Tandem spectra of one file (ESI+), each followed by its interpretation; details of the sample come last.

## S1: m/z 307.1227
m/z 84.079; 128 | 122.071; 999 "C6H8N3+" | 123.072; 224 | 129.108; 88 | 130.086; 91 "C6H12NO2+" | 139.004; 150 | 144.049; 299 "C6H10NOS+" | 155.034; 261 | 157.046; 84 | 164.083; 264 "C8H10N3O+" | 168.081; 94 | 183.030; 314 | 229.073; 271 "C11H9N4O2+ (loss of C3H10S)" | 230.073; 115
Call: Tentative composition C14H19N4O2S+. Elutes at 0.7 min.
Structure candidates for C14H19N4O2S [M]+, most likely first: 0.40 CC(=O)OCCc1sc[n+](Cc2cnc(C)nc2N)c1C; 0.04 CC(=O)Nc1ccc(C[n+]2csc(CCO)c2C)c(N)n1; 0.56 not listed

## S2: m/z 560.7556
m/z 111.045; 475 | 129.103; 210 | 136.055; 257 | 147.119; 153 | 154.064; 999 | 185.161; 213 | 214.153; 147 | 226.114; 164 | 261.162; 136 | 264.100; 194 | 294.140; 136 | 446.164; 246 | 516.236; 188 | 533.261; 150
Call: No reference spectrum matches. No formula scored well. Elutes at 0.8 min.

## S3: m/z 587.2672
m/z 147.113; 279 "C6H15N2O2+" | 173.090; 170 | 187.108; 999 "C8H15N2O3+" | 188.113; 224 | 213.086; 167 | 214.122; 164 | 231.098; 164 | 258.141; 194 "C6H20N5O6+" | 259.094; 255 | 269.089; 134 | 312.118; 446 | 330.123; 238 "C8H20N5O9+" | 401.164; 296 | 558.012; 296
Call: Ion C24H39N6O11+, likely [M+H]+ of C24H38N6O11; structure open. This scan alone may not settle the call. Elutes at 0.8 min.
Structure candidates for C24H38N6O11 [M+H]+, most likely first: 0.16 CC(NC(=O)C1CCCN1C(=O)C(C)NC(=O)C(C)NC(=O)C(CCC(=O)O)NC(=O)C(N)CCC(=O)O)C(=O)O (in silico); 0.84 not listed

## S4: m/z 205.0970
m/z 91.052; 106 | 103.055; 166 "C8H7+" | 110.066; 104 | 115.052; 256 | 117.057; 181 | 118.066; 999 "C8H8N+ (loss of C3H5NO2)" | 119.069; 155 | 130.064; 148 | 132.079; 251 | 142.066; 292 "C10H8N+ (loss of CH5NO2)" | 143.075; 163 | 144.081; 259 "C10H10N+ (loss of CH3NO2)" | 146.060; 355 "C9H8NO+ (loss of C2H5NO)" | 170.065; 153
Call: Tentatively Tryptophan, NC(Cc1c[nH]c2ccccc12)C(=O)O (C11H12N2O2, [M+H]+). Elutes at 1.2 min.
Structure candidates for C11H12N2O2 [M+H]+, most likely first: 0.68 Tryptophan, NC(Cc1c[nH]c2ccccc12)C(=O)O; 0.32 not listed

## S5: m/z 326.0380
m/z 220.030; 159 "C8H6N5OS+" | 232.029; 306 "C9H6N5OS+ (loss of C2H6O2S)" | 233.037; 993 | 234.040; 244 | 246.045; 950 "C10H8N5OS+ (loss of CH4O2S)" | 248.030; 175 | 260.024; 312 "C10H6N5O2S+ (loss of CH6OS)" | 261.031; 556 | 264.002; 303 "C9H6N5OS2+ from *c1sc2nc3nc(N)[nH]c(=O)c3nc2c1SC" | 265.010; 347 | 279.996; 999 "C9H6N5O2S2+ (loss of C2H6O)" | 295.019; 270 | 308.027; 260 "C11H10N5O2S2+ (loss of H2O)" | 326.037; 245 "precursor"
Call: [M+H]+ of C11H11N5O3S2, probably Urothion, CSc1c(C(O)CO)sc2nc3nc(N)[nH]c(=O)c3nc12. Elutes at 1.6 min.
Structure candidates for C11H11N5O3S2 [M+H]+, most likely first: 0.76 Urothion, CSc1c(C(O)CO)sc2nc3nc(N)[nH]c(=O)c3nc12; 0.24 not listed

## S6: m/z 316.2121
m/z 84.082; 229 "C5H10N+" | 99.044; 285 "C5H7O2+" | 102.091; 253 "C5H12NO+" | 115.039; 433 "C5H7O3+" | 129.102; 266 | 130.087; 182 "C6H12NO2+" | 136.075; 303 "C8H10NO+" | 144.066; 226 "C6H10NO3+" | 159.066; 999 "C7H11O4+" | 183.112; 192 | 216.123; 930 "C10H18NO4+" | 217.130; 312 | 240.140; 185 | 316.208; 295
Call: Tentatively COC(=O)CCC(=O)OCCN1C(C)(C)CC(O)CC1(C)C (C16H29NO5, [M+H]+). Elutes at 1.7 min.
Structure candidates for C16H29NO5 [M+H]+, most likely first: 0.54 COC(=O)CCC(=O)OCCN1C(C)(C)CC(O)CC1(C)C; 0.05 COC(=O)CCC(=O)OCCN1C(C)(C)CCC(O)C1(C)C; 0.41 not listed

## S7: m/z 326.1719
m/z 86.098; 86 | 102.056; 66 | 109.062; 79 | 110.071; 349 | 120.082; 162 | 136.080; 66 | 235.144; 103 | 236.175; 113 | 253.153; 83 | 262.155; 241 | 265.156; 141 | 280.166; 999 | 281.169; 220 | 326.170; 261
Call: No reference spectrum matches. Candidate ion formulas, none certain: C15H24N3O5+ 0.51. The first would be C15H23N3O5 as [M+H]+. Assuming C15H24N3O5+: peaks explained: 280.166 C14H22N3O3+, 265.156 C14H21N2O3+, 262.155 C14H20N3O2+, 253.153 C13H21N2O3+, 236.175 C13H22N3O+, 235.144 C13H19N2O2+, 120.082 C8H10N+, 110.071 C5H8N3+, 109.062 C2H9N2O3+, 102.056 C4H8NO2+, 86.098 C5H12N+. Precursor loses CH2O2 to 280.166, CH2O2 + H2O to 262.155. Elutes at 1.8 min.

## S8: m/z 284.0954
m/z 120.081; 111 "C8H10N+" | 149.044; 88 "C9H9S+" | 174.092; 137 "C11H12NO+" | 177.061; 86 | 178.069; 130 "C10H12NS+" | 187.099; 308 "C9H15O4+ (loss of C4H3NS)" | 192.085; 490 "C11H14NS+ (loss of C2H4O4)" | 193.093; 65 | 220.080; 999 "C12H14NOS+ (loss of CH2O2 + H2O)" | 221.082; 113 | 222.078; 74 "C11H12NO4+ (loss of C2H6S)" | 238.087; 97 | 266.085; 253 "C13H16NO3S+ (loss of H2O)" | 284.096; 165 "precursor"
Call: Ion C13H18NO4S+, likely [M+H]+ of C13H17NO4S; structure open. Elutes at 1.8 min.

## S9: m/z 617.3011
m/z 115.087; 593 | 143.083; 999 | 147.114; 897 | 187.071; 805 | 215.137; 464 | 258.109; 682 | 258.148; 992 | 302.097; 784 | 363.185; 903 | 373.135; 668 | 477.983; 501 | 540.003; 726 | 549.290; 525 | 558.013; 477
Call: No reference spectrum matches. No formula scored well. By mass alone: 115.087 C5H11N2O+. Elutes at 1.8 min.

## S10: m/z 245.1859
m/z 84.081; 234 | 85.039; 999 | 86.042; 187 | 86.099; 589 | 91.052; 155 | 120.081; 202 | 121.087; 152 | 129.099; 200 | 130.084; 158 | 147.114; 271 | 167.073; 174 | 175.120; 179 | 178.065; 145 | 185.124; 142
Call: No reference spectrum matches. No formula scored well. By mass alone: 85.039 C3H5N2O+, 84.081 C5H10N+. Elutes at 1.8 min.

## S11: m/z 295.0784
m/z 86.007; 62 "C3H4NS+" | 108.010; 231 "C2H6NO2S+" | 113.031; 63 | 120.081; 339 "C8H10N+" | 126.023; 999 "C2H8NO3S+" | 130.085; 118 "C6H12NO2+" | 136.076; 121 "C8H10NO+" | 142.070; 293 "C7H12NS+" | 175.117; 74 | 184.009; 91 "C4H10NO3S2+" | 193.995; 171 "C5H8NO3S2+" | 195.000; 72 | 212.005; 527 "C5H10NO4S2+ (loss of C5H9N)" | 295.077; 143 "precursor"
Call: Ion C10H19N2O4S2+, likely [M+H]+ of C10H18N2O4S2; structure open. This scan alone may not settle the call. Elutes at 1.8 min.
Structure candidates for C10H18N2O4S2 [M+H]+, most likely first: 0.30 CCC(C)C1=NC(C(=O)NCCS(=O)(=O)O)CS1; 0.70 not listed

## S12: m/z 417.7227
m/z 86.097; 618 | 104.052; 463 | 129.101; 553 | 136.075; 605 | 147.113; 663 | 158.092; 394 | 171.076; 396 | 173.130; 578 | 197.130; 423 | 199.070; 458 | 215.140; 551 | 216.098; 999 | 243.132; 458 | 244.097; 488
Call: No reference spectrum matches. No formula scored well. By mass alone: 86.097 C5H12N+. Elutes at 1.8 min.

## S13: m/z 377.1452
m/z 110.072; 270 "C5H8N3+" | 120.080; 351 "C8H10N+" | 127.084; 145 | 130.068; 159 | 130.089; 190 | 136.075; 174 | 172.086; 241 "C10H10N3+" | 175.119; 196 "C6H15N4O2+" | 198.068; 192 "C11H8N3O+" | 216.077; 209 "C11H10N3O2+" | 243.087; 999 | 244.088; 248 "C16H10N3+" | 244.164; 154 | 377.143; 159 "precursor"
Call: Tentatively Riboflavin, Cc1cc2nc3c(=O)[nH]c(=O)nc-3n(CC(O)C(O)C(O)CO)c2cc1C (C17H20N4O6, [M+H]+). Elutes at 1.8 min.
Structure candidates for C17H20N4O6 [M+H]+, most likely first: 0.58 Riboflavin, Cc1cc2nc3c(=O)[nH]c(=O)nc-3n(CC(O)C(O)C(O)CO)c2cc1C; 0.08 Cc1ccc2c(nc3c(=O)[nH]c(=O)nc-3n2CC(O)C(O)C(O)CO)c1C; 0.05 Cc1cc2nc3[nH]c(=O)n(CC(O)C(O)C(O)CO)c(=O)c3nc2cc1C; 0.29 not listed

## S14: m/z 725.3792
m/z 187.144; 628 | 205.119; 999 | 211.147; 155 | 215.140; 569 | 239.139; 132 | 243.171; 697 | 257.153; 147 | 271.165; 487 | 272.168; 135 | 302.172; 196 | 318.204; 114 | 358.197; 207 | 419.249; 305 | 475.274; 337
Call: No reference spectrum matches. No formula scored well. Elutes at 1.9 min.

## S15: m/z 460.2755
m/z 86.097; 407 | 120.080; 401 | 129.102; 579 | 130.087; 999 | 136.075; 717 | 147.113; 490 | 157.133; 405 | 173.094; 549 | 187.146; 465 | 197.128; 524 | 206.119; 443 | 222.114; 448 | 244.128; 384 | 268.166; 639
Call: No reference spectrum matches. No formula scored well. By mass alone: 86.097 C5H12N+. Elutes at 1.9 min.

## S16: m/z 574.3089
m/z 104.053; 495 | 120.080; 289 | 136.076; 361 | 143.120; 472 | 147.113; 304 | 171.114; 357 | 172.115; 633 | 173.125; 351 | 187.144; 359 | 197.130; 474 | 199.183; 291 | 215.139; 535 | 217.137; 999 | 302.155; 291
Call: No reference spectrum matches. No formula scored well. By mass alone: 143.120 C7H15N2O+. Elutes at 1.9 min.

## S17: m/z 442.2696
m/z 107.049; 152 "C7H7O+" | 149.060; 54 "C9H9O2+" | 205.134; 207 "C12H17N2O+" | 206.119; 999 "C12H16NO2+" | 207.122; 139 | 220.133; 69 "C13H18NO2+" | 223.144; 48 "C12H19N2O2+" | 276.206; 87 "C16H26N3O+" | 277.190; 131 "C16H25N2O2+" | 294.219; 59 "C16H28N3O2+" | 425.243; 75 "C25H33N2O4+ (loss of NH3)" | 442.267; 123 "precursor"
Call: Ion C25H36N3O4+, likely [M+H]+ of C25H35N3O4; structure open. Elutes at 1.9 min.
Structure candidates for C25H35N3O4 [M+H]+, most likely first: 0.11 NCCCCN(CCCNC(=O)CCc1ccc(O)cc1)C(=O)CCc1ccc(O)cc1 (in silico); 0.05 O=C(CCc1ccc(O)cc1)NCCCCNCCCNC(=O)CCc1ccc(O)cc1 (in silico); 0.84 not listed

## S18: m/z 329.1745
m/z 157.102; 574 "C12H13+" | 167.087; 568 "C13H11+" | 181.102; 709 "C14H13+" | 183.118; 674 "C14H15+" | 193.102; 590 "C15H13+" | 207.118; 787 "C16H15+" | 209.133; 999 "C16H17+" | 211.112; 889 "C15H15O+" | 219.118; 558 "C17H15+" | 235.148; 627 "C18H19+ (loss of C2H6O4)" | 249.165; 924 "C19H21+ (loss of CH4O4)" | 265.159; 660 "C19H21O+ (loss of CH2O2 + H2O)" | 267.174; 721 "C19H23O+ (loss of CH2O3)" | 270.160; 629
Call: Ion formula C20H25O4+; adduct and structure open. This scan alone may not settle the call. Elutes at 1.9 min.

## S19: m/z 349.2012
m/z 131.087; 96 "C10H11+" | 167.086; 388 "C13H11+" | 179.085; 99 "C14H11+" | 180.095; 119 | 181.099; 96 | 183.117; 136 "C14H15+" | 194.110; 98 | 209.133; 999 | 210.137; 192 | 225.163; 147 "C17H21+" | 249.164; 194 "C19H21+" | 267.174; 644 "C19H23O+ (loss of CH6O4)" | 268.178; 115 | 295.169; 242 "C20H23O2+ (loss of 3 H2O)"
Call: Tentative composition C20H29O5+. Elutes at 2.0 min.

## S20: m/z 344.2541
m/z 86.096; 495 "C5H12N+" | 105.070; 239 "C8H9+" | 119.086; 314 "C9H11+" | 130.087; 211 "C6H12NO2+" | 131.085; 305 "C10H11+" | 133.066; 272 "C9H9O+" | 137.097; 225 "C9H13O+" | 143.086; 286 "C11H11+" | 145.065; 999 "C10H9O+" | 163.075; 624 "C10H11O2+" | 165.089; 227 "C5H13N2O4+" | 185.166; 420 "C10H21N2O+" | 225.128; 206 | 235.148; 265
Call: Tentative composition C17H34N3O4+. This scan alone may not settle the call. Elutes at 2.0 min.
Structure candidates for C17H33N3O4 [M+H]+, most likely first: 0.11 Leu-Val-Ile, CCC(C)C(NC(=O)C(NC(=O)C(N)CC(C)C)C(C)C)C(=O)O; 0.06 Leu-Val-Leu, CC(C)CC(N)C(=O)NC(C(=O)NC(CC(C)C)C(=O)O)C(C)C; 0.05 Ile-Ile-Val, CCC(C)C(N)C(=O)NC(C(=O)NC(C(=O)O)C(C)C)C(C)CC; 0.05 Ile-Val-Leu, CCC(C)C(N)C(=O)NC(C(=O)NC(CC(C)C)C(=O)O)C(C)C; 0.03 Leu-Ile-Val, CCC(C)C(NC(=O)C(N)CC(C)C)C(=O)NC(C(=O)O)C(C)C; 0.70 not listed

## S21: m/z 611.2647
m/z 126.022; 100 "C2H8NO3S+" | 208.065; 80 "C7H14NO4S+" | 209.132; 43 | 227.144; 104 "C16H19O+" | 319.242; 115 | 335.239; 49 | 337.253; 364 | 338.257; 65 | 460.250; 62 | 462.267; 999 | 463.270; 170 | 478.261; 77 | 480.275; 161 | 498.285; 44
Call: Ion C26H47N2O10S2+, likely [M+NH4]+ of C26H43NO10S2; structure open. This scan alone may not settle the call. Elutes at 2.0 min.

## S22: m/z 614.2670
m/z 126.022; 105 "C2H8NO3S+" | 208.064; 82 "C7H14NO4S+" | 209.134; 45 "C16H17+" | 213.165; 50 "C16H21+" | 227.144; 106 "C16H19O+" | 319.241; 108 "C24H31+" | 337.252; 335 "C24H33O+" | 338.256; 116 | 462.266; 999 | 463.269; 269 | 464.267; 87 | 480.276; 152 | 481.278; 50 | 498.285; 42
Call: Tentative composition C26H48NO11S2+. This ion alone may not settle the call. Elutes at 2.1 min.

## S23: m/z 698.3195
m/z 180.103; 50 "C10H14NO2+" | 301.155; 91 | 303.172; 48 | 408.160; 77 | 410.170; 43 | 450.169; 999 | 451.173; 419 | 452.170; 80 | 573.237; 280 | 574.243; 210 | 575.249; 157 | 576.255; 99 | 698.320; 575 "precursor"
Call: Ion C35H48N5O8S+, likely [M+H]+ of C35H47N5O8S; structure open. Elutes at 2.1 min.
Structure candidates for C35H47N5O8S [M+H]+, most likely first: 0.15 C=CC1=C(C)C(Cc2[nH]c(Cc3[nH]c(CC4NC(=O)C(CC)=C4C)c(C)c3CCC(=O)O)c(CCC(=O)NCCS(=O)(=O)O)c2C)NC1=O (in silico); 0.85 not listed

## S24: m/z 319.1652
m/z 106.065; 226 "C7H8N+" | 108.080; 177 "C7H10N+" | 120.081; 124 "C8H10N+" | 134.060; 291 "C8H8NO+" | 136.076; 357 "C8H10NO+" | 148.077; 999 "C9H10NO+" | 149.079; 306 | 150.091; 311 "C9H12NO+" | 166.086; 345 "C9H12NO2+" | 168.102; 102 "C9H14NO2+" | 178.084; 109 | 183.117; 121 "C14H15+" | 194.082; 406 "C10H12NO3+" | 299.250; 92
Call: Tentative composition C17H23N2O4+. Elutes at 2.2 min.

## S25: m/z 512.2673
m/z 119.086; 282 "C9H11+" | 126.022; 999 "C2H8NO3S+" | 147.117; 303 "C11H15+" | 175.113; 489 "C12H15O+" | 180.103; 330 "C10H14NO2+" | 197.133; 357 "C15H17+" | 199.149; 341 "C15H19+" | 211.146; 295 | 213.163; 328 "C16H21+" | 223.150; 298 | 305.228; 274 | 333.218; 269 | 335.236; 400 "C24H31O+" | 369.246; 400
Call: Ion C26H42NO7S+, likely [M+H]+ of C26H41NO7S; structure open. Elutes at 2.2 min.
Structure candidates for C26H41NO7S [M+H]+, most likely first: 0.11 CC(CCC(=O)NCCS(=O)(=O)O)C1CCC2C3C(=O)C(=O)C4CC(O)CCC4(C)C3CCC12C (in silico); 0.89 not listed

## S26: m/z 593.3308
m/z 343.166; 999 "C19H23N2O4+" | 344.172; 672 | 345.176; 106 | 468.248; 105 "C26H34N3O5+" | 469.254; 71 "C30H33N2O3+" | 591.315; 86 | 593.331; 173 "precursor"
Call: Ion C33H45N4O6+, likely [M+H]+ of C33H44N4O6; structure open. Elutes at 2.2 min.
Structure candidates for C33H44N4O6 [M+H]+, most likely first: 0.12 CCC1=C(C)C(=O)NC1CC1=NC(=Cc2[nH]c(CC3NC(=O)C(CC)C3C)c(C)c2CCC(=O)O)C(CCC(=O)O)=C1C (in silico); 0.04 CCC=C(C)C(Cc1[nH]c(C=C2N=C(CC3NC(=O)C(C)=C3CC)C(C)=C2CCC(=O)O)c(CCC(=O)O)c1C)NC=O; 0.84 not listed

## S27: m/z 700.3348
m/z 180.102; 923 "C10H14NO2+" | 243.151; 191 "C15H19N2O+" | 273.091; 134 | 285.090; 127 | 285.159; 237 | 287.105; 680 | 303.168; 366 | 317.211; 131 | 355.263; 235 | 398.174; 142 | 410.173; 999 | 411.179; 225 | 575.250; 244 | 577.258; 125
Call: Ion C35H50N5O8S+, likely [M+H]+ of C35H49N5O8S; structure open. Elutes at 2.3 min.
Structure candidates for C35H49N5O8S [M+H]+, most likely first: 0.06 CCC1=C(C)C(Cc2[nH]c(Cc3[nH]c(CC4NC(=O)C(C)=C4CC)c(C)c3CCC(=O)O)c(CCC(=O)NCCS(=O)(=O)O)c2C)NC1=O (in silico); 0.05 CCC1=C(C)C(Cc2[nH]c(Cc3[nH]c(CC4NC(=O)C(C)=C4CC)c(C)c3CCC(=O)NCCS(=O)(=O)O)c(CCC(=O)O)c2C)NC1=O (in silico); 0.89 not listed

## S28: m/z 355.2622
m/z 93.067; 288 | 105.070; 479 "C8H9+" | 107.087; 377 "C8H11+" | 109.102; 313 "C8H13+" | 119.085; 426 "C9H11+" | 133.101; 586 "C10H13+" | 135.118; 306 "C10H15+" | 145.101; 999 "C11H13+" | 147.117; 398 "C11H15+" | 157.102; 293 "C12H13+" | 159.117; 685 "C12H15+" | 161.130; 306 | 185.132; 275 "C14H17+" | 213.166; 372 "C16H21+"
Call: Tentative composition C24H35O2+. May be an in-source fragment. Elutes at 2.3 min.

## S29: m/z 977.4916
m/z 303.169; 89 | 337.256; 44 | 355.263; 399 "C24H35O2+" | 356.267; 134 | 359.159; 44 | 373.177; 49 "C25H25O3+" | 373.273; 999 "C24H37O3+" | 374.276; 229 | 381.317; 53 | 398.236; 97 | 399.322; 108 | 462.266; 60 | 464.281; 54 | 465.284; 49
Call: Tentative composition C48H81O16S2+. Elutes at 2.3 min.

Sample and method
Source: Mus musculus
Acquired on: impact
This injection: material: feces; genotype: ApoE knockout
Study: ApoE-Knockout Mice Hypoxia Antibiotics
Keywords: Fecal, Mouse, Hypoxia
